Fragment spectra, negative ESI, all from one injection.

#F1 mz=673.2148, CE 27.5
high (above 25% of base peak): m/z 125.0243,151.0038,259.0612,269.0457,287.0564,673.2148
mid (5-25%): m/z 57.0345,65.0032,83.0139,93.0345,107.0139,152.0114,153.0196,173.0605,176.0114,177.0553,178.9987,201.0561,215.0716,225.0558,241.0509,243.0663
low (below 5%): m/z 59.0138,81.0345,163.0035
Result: Best ion formula, uncertain: C33H37O15-.
Assigned peaks: 57.0345: C3H5O- | 59.0138: C2H3O2- | 65.0032: C4HO- | 81.0345: C5H5O- | 83.0139: C4H3O2- | 93.0345: C6H5O- | 125.0243: C6H5O3- | 152.0114: C7H4O4-• | 153.0196: C7H5O4- | 173.0605: C11H9O2- | 177.0553: C10H9O3- | 201.0561: C12H9O3- | 215.0716: C13H11O3- | 225.0558: C14H9O3- | 241.0509: C14H9O4- | 243.0663: C14H11O4- | 259.0612: C14H11O5- | 269.0457: C15H9O5- | 287.0564: C15H11O6- | 673.2148: precursor

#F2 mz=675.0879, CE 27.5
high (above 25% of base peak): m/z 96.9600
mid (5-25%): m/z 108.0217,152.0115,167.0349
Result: Candidate ion formulas, none certain: C26H27O19S- (100% of fragment height).

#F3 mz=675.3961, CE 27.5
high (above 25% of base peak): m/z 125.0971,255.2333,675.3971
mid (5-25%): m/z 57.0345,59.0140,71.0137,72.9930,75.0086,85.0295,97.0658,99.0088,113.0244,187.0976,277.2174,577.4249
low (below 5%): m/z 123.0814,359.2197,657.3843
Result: Candidate ion formulas, none certain: C34H59O13- (90% of fragment height); C35H55N4O9- (93% of fragment height). If C34H59O13-: peaks explained: 657.3843 C34H57O12-, 277.2174 C18H29O2-, 255.2333 C16H31O2-, 187.0976 C9H15O4-, 125.0971 C8H13O-, 123.0814 C8H11O-, 113.0244 C5H5O3-, 99.0088 C4H3O3-, 97.0658 C6H9O-, 85.0295 C4H5O2-, 75.0086 C2H3O3-, 72.9930 C2HO3-, 71.0137 C3H3O2-, 59.0140 C2H3O2-, 57.0345 C3H5O-.

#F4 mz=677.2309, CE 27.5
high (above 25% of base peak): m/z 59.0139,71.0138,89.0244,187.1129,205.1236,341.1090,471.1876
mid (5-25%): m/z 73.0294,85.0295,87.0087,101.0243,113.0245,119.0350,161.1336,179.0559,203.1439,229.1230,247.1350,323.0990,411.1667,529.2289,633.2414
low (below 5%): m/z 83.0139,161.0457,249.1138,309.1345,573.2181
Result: Best ion formula, uncertain: C29H41O18-.
Assigned peaks: 59.0139: C2H3O2- | 71.0138: C3H3O2- | 73.0294: C3H5O2- | 83.0139: C4H3O2- | 85.0295: C4H5O2- | 87.0087: C3H3O3- | 89.0244: C3H5O3- | 101.0243: C4H5O3- | 113.0245: C5H5O3- | 119.0350: C4H7O4- | 161.0457: C6H9O5- | 161.1336: C12H17- | 179.0559: C6H11O6- | 187.1129: C13H15O- | 203.1439: C14H19O- | 205.1236: C13H17O2- | 229.1230: C15H17O2- | 249.1138: C14H17O4- | 309.1345: C16H21O6- | 323.0990: C12H19O10- | 341.1090: C12H21O11- | 411.1667: C20H27O9- | 471.1876: C22H31O11- | 529.2289: C25H37O12- | 573.2181: C26H37O14- | 633.2414: C28H41O16- loss of CO2

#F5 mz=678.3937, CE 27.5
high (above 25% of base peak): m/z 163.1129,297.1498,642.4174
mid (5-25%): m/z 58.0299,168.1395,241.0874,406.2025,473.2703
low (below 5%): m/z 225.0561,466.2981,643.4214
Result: Precursor loses HCl to 642.4174. Small ions: 168.1395 C10H18NO-, 163.1129 C11H15O-, 58.0299 C2H4NO-.

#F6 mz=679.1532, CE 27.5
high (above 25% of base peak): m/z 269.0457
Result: C30H31O18-; most likely C30H32O18 as [M-H]-. No structure assigned.
Assigned peaks: 269.0457: C15H9O5-

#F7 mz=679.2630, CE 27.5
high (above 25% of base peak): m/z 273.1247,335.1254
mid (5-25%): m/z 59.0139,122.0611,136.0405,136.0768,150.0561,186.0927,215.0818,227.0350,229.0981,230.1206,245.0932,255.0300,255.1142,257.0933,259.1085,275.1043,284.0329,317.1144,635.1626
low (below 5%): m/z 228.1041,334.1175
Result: Small ions: 136.0768 C8H10NO-, 122.0611 C7H8NO-, 59.0139 C2H3O2-.

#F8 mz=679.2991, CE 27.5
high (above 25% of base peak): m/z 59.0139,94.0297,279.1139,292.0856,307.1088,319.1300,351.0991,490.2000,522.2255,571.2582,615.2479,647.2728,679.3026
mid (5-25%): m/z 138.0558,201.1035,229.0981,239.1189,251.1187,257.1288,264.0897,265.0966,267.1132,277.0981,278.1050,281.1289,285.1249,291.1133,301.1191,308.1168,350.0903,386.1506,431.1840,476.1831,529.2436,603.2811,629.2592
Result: Precursor loses CH4O to 647.2728. Small ions: 138.0558 C7H8NO2-, 94.0297 C5H4NO-, 59.0139 C2H3O2-.

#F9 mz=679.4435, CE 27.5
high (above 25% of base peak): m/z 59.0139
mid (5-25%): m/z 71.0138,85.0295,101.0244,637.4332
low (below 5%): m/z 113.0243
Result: Best ion formula, uncertain: C38H63O10-.
Assigned peaks: 59.0139: C2H3O2- | 71.0138: C3H3O2- | 85.0295: C4H5O2- | 101.0244: C4H5O3- | 113.0243: C5H5O3- | 637.4332: C36H61O9- loss of C2H2O

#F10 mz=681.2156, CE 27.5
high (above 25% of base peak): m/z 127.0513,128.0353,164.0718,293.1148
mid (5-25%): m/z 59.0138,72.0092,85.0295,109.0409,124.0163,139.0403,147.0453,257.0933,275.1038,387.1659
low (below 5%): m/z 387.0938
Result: Candidate ion formulas, none certain: C30H37N2O16- (100% of fragment height). Small ions: 139.0403 C7H7O3-, 128.0353 C5H6NO3-, 127.0513 C5H7N2O2-, 109.0409 C5H5N2O-, 85.0295 C4H5O2-, 72.0092 C2H2NO2-, 59.0138 C2H3O2-.

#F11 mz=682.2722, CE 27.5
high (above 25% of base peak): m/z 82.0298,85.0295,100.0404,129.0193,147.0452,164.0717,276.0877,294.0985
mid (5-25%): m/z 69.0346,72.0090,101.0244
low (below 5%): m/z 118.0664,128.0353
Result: Candidate ion formulas, none certain: C32H44NO15- (96% of fragment height). If C32H44NO15-: fragment formulas: 294.0985 C14H16NO6-, 276.0877 C14H14NO5-, 164.0717 C9H10NO2-, 147.0452 C9H7O2-, 129.0193 C5H5O4-, 128.0353 C5H6NO3-, 118.0664 C8H8N-, 101.0244 C4H5O3-, 100.0404 C4H6NO2-, 85.0295 C4H5O2-, 82.0298 C4H4NO-, 72.0090 C2H2NO2-, 69.0346 C4H5O-.

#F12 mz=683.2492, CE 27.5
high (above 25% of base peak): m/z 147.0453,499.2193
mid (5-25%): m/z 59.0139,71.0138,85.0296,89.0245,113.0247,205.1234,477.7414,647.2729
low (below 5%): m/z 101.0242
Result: Precursor loses HCl to 647.2729. Small ions: 113.0247 C5H5O3-, 89.0245 C3H5O3-, 85.0296 C4H5O2-, 71.0138 C3H3O2-, 59.0139 C2H3O2-.

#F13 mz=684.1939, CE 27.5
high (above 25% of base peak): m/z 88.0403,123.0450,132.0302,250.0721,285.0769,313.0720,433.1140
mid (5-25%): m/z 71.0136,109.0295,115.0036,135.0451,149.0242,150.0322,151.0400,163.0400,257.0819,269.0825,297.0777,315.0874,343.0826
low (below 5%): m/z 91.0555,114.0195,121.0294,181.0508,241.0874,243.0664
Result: Candidate ion formulas, none certain: C33H34NO15- (97% of fragment height). Top candidate: [M-H]- of C33H35NO15. If C33H34NO15-: assigned ions: 433.1140 C21H21O10-, 343.0826 C18H15O7-, 315.0874 C17H15O6-, 313.0720 C17H13O6-, 285.0769 C16H13O5-, 269.0825 C16H13O4-, 257.0819 C15H13O4-, 250.0721 C12H12NO5-, 243.0664 C14H11O4-, 241.0874 C15H13O3-, 181.0508 C9H9O4-, 163.0400 C9H7O3-, 151.0400 C8H7O3-, 149.0242 C8H5O3-, 135.0451 C8H7O2-, 132.0302 C4H6NO4-, 123.0450 C7H7O2-, 121.0294 C7H5O2-, 115.0036 C4H3O4-, 114.0195 C4H4NO3-, 109.0295 C6H5O2-, 91.0555 C7H7-, 88.0403 C3H6NO2-, 71.0136 C3H3O2-.

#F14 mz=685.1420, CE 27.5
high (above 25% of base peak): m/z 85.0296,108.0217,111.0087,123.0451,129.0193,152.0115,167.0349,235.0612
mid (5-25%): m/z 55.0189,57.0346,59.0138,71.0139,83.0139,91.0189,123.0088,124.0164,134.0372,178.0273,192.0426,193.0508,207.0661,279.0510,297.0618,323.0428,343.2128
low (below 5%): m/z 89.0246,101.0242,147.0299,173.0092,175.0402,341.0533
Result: Best ion formula, uncertain: C32H29O17-.
Assigned peaks: 55.0189: C3H3O- | 57.0346: C3H5O- | 59.0138: C2H3O2- | 71.0139: C3H3O2- | 83.0139: C4H3O2- | 85.0296: C4H5O2- | 89.0246: C3H5O3- | 101.0242: C4H5O3- | 108.0217: C6H4O2-• | 111.0087: C5H3O3- | 123.0451: C7H7O2- | 129.0193: C5H5O4- | 134.0372: C8H6O2-• | 147.0299: C5H7O5- | 152.0115: C7H4O4-• | 167.0349: C8H7O4- | 173.0092: C6H5O6- | 175.0402: C10H7O3- | 192.0426: C10H8O4-• | 193.0508: C10H9O4- | 207.0661: C11H11O4- | 235.0612: C12H11O5- | 279.0510: C13H11O7- | 297.0618: C13H13O8-

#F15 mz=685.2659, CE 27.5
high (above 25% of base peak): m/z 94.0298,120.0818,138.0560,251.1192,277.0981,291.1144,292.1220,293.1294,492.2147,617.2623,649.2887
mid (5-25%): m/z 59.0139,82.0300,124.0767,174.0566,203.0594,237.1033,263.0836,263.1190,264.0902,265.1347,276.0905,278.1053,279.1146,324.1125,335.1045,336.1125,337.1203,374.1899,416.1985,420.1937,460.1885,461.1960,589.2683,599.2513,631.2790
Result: Precursor loses HCl to 649.2887. Small ions: 138.0560 C7H8NO2-, 124.0767 C7H10NO-, 120.0818 C8H10N-, 94.0298 C5H4NO-, 82.0300 C4H4NO-, 59.0139 C2H3O2-.

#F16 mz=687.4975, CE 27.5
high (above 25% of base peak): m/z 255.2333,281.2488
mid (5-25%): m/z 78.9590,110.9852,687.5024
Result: [M-H]- of C38H73O8P; a weak lead is CCCCCCC=CCCCCCCCCCC(=O)OC(COC(=O)CCCCCCCCCCCCCCC)COP(=O)(O)OC or something close to it.
Assigned peaks: 78.9590: O3P- | 110.9852: CH4O4P- | 255.2333: C16H31O2- | 281.2488: C18H33O2- | 687.5024: precursor
Chance of each structure for C38H73O8P [M-H]-: 0.58 CCCCCCC=CCCCCCCCCCC(=O)OC(COC(=O)CCCCCCCCCCCCCCC)COP(=O)(O)OC | 0.05 CCCCCCCCC=CCCCCCCCC(=O)OCC(COP(=O)(O)OC)OC(=O)CCCCCCCCCCCCCCC (in silico) | 0.37 not listed

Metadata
Organism listed for the study: Glycine max
Instrument: Q Exactive
Study: Reference metabolome of Glycine max, several tissues, redundant spectra removed
